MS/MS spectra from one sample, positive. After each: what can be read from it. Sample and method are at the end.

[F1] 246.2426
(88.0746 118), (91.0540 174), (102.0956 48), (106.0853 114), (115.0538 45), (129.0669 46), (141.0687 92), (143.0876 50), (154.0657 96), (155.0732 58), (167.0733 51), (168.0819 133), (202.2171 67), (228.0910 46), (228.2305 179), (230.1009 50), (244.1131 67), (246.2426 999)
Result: Composition C14H32NO2+; not identified further. Eluted at 5.1 min.

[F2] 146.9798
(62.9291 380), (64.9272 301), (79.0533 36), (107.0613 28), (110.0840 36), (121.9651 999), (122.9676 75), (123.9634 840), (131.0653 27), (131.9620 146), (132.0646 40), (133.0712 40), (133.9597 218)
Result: Likely inorganic or metal-containing ion. Eluted at 13.1 min.

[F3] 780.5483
(146.9813 75) C2H5NaO4P+, (184.0730 999), (185.0766 48), (575.5035 48) C37H67O4+, (597.4865 74), (598.4886 33), (721.4749 64) C39H71NaO8P+, (722.4816 22), (780.5475 114)
Result: Ion formula probably C42H80NNaO8P+. Likely class: Glycerophospholipids. Eluted at 8.3 min.

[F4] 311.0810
(92.0490 164) C6H6N+, (108.0439 318) C6H6NO+, (109.0480 29), (120.0551 21), (125.0580 31), (127.0498 38), (141.0532 42), (154.0601 105) C6H8N3O2+, (155.0678 71), (156.0112 355) C6H6NO2S+, (156.0764 999) C6H10N3O2+, (157.0150 27), (157.0794 68), (173.0578 72), (218.0223 80) C6H8N3O4S+, (230.0798 35), (245.1037 117) C12H13N4O2+, (311.0811 204) C12H15N4O4S+ (precursor)
Result: Likely Sulfadimethoxine, COc1cc(NS(=O)(=O)c2ccc(N)cc2)nc(OC)n1 (C12H14N4O4S, [M+H]+). Eluted at 4.4 min.
Candidates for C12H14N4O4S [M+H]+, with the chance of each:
- Sulfadimethoxine, COc1cc(NS(=O)(=O)c2ccc(N)cc2)nc(OC)n1 0.79
- sulphamoprine, COc1cc(OC)nc(NS(=O)(=O)c2ccc(N)cc2)n1 0.09
- Sulfadoxine, COc1ncnc(NS(=O)(=O)c2ccc(N)cc2)c1OC 0.05
- none of these 0.07

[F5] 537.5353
(281.2924 95), (282.2784 999) C18H36NO+, (283.2820 180), (284.2891 28), (299.3057 217) C18H39N2O+, (300.3053 43), (537.5312 45) C34H69N2O2+ (precursor)
Result: Tentatively N-[2-(hexadecanoylamino)ethyl]hexadecanamide, CCCCCCCCCCCCCCCC(=O)NCCNC(=O)CCCCCCCCCCCCCCC or a related isomer (C34H68N2O2, [M+H]+). Likely class: Fatty Acyls. Eluted at 12.0 min.
Candidates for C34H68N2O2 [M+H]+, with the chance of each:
- N-[2-(hexadecanoylamino)ethyl]hexadecanamide, CCCCCCCCCCCCCCCC(=O)NCCNC(=O)CCCCCCCCCCCCCCC 0.68
- none of these 0.32

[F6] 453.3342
(187.0066 61), (187.0364 999) C9H8NaO3+, (188.0386 121), (205.0464 49), (453.3351 142) C28H46NaO3+ (precursor)
Result: Ion formula probably C28H46NaO3+. Eluted at 10.6 min.
Candidates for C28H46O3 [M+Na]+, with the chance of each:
- Cc1c(O)cc2c(c1C=O)OC(C)(CCCC(C)CCCC(C)CCCC(C)C)CC2 0.11
- Cc1cc(O)c(C=O)c2c1OC(C)(CCCC(C)CCCC(C)CCCC(C)C)CC2 0.10
- CC(=O)c1c(O)ccc2c1OC(C)(CCCC(C)CCCC(C)CCCC(C)C)CC2 0.06
- CC(=O)c1cc2c(cc1O)OC(C)(CCCC(C)CCCC(C)CCCC(C)C)CC2 0.04
- none of these 0.69

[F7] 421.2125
(91.0542 80) C7H7+, (128.0337 266) C5H6NO3+, (143.0865 171), (198.0909 999) C13H12NO+, (199.0938 126), (205.1007 158) C16H13+, (210.0914 343) C14H12NO+, (211.0979 156) C14H13NO+•, (226.0859 198) C14H12NO2+, (231.1165 84) C18H15+, (244.0975 130) C17H12N2+•, (272.0914 310) C15H14NO4+, (302.1526 421) C21H20NO+, (303.1575 101), (312.1379 103) C22H18NO+, (330.1484 453) C22H20NO2+, (375.2064 234) C24H27N2O2+, (421.2132 127) C25H29N2O4+ (precursor)
Result: Ion formula probably C25H29N2O4+. Eluted at 5.1 min.

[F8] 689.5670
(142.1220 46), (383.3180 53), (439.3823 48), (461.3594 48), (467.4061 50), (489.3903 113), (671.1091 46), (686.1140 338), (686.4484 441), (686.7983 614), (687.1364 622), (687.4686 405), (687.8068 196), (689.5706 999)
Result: Ion formula probably C41H78NaO6+. Some main peaks are unassigned, so the spectrum may be mixed. Eluted at 12.0 min.

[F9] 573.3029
(98.9827 30), (155.0109 136) C3H8O5P+, (173.0212 46) C3H10O6P+, (239.2379 34), (261.0380 45) C13H9O6+, (313.2742 999) C19H37O3+, (314.2782 257), (315.2834 28), (335.0713 36), (393.2360 24)
Result: Likely the lipid LPI 16:0 (C25H49O12P, [M+H]+). Eluted at 6.8 min.

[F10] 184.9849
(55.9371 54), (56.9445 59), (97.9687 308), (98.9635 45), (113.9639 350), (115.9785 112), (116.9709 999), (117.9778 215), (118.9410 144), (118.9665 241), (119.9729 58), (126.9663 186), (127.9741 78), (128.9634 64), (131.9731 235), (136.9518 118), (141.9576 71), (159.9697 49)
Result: Likely inorganic or metal-containing ion. Eluted at 13.3 min.

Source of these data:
Source given for the study: food fermentation metagenome
MS platform: maXis
This injection: method: C18 RP-UHPLC, positive mode, maXis Impact; extract: ethanol; food item: market spice; material: plant
Project: GFOP - Food - Plate6 chocolate tea egg
Repository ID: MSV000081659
